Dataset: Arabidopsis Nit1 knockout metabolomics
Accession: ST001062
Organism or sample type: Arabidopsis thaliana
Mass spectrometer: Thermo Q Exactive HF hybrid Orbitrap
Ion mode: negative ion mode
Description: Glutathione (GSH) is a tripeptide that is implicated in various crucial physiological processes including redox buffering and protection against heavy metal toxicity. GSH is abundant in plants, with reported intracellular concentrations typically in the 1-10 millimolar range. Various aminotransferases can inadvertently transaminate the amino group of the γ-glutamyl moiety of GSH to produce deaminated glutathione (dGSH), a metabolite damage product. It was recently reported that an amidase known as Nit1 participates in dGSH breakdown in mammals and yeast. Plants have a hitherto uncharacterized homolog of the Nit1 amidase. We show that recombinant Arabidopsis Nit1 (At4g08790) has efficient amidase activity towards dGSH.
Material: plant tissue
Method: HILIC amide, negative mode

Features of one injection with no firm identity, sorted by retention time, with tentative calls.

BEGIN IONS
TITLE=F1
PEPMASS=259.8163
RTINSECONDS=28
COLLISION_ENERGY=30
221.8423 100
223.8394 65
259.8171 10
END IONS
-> Reads as inorganic or metal-containing ion. This scan alone may not settle the call. (p = 0.78)

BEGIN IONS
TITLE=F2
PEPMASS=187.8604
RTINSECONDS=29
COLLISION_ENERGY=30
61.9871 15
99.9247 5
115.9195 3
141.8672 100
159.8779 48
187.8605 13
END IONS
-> Reads as inorganic or metal-containing ion. (p = 0.80)

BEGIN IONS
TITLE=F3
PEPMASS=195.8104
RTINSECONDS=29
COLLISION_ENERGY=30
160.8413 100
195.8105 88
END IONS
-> Reads as inorganic or metal-containing ion. This scan alone may not settle the call. (p = 0.78)

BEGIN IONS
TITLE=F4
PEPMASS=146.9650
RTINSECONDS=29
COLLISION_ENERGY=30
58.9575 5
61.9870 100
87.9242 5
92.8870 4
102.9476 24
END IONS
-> Reads as inorganic or metal-containing ion. This scan alone may not settle the call. (p = 0.77)

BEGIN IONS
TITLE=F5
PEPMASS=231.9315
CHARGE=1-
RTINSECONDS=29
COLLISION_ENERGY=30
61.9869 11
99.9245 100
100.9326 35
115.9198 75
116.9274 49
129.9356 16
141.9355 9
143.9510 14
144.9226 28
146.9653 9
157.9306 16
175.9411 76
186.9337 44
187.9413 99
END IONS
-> Reads as inorganic or metal-containing ion. (p = 0.80)

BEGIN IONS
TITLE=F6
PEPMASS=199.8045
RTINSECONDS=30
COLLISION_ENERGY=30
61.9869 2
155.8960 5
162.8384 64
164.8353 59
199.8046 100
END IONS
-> Reads as inorganic or metal-containing ion. This scan alone may not settle the call. (p = 0.78)

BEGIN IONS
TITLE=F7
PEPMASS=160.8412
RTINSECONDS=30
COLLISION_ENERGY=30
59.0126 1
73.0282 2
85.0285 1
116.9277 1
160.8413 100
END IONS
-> Reads as inorganic or metal-containing ion. This scan alone may not settle the call. (p = 0.78)

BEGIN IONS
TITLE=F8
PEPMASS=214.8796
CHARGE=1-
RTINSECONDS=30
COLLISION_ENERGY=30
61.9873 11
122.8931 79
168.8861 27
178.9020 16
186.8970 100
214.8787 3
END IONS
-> Reads as inorganic or metal-containing ion. (p = 0.80)
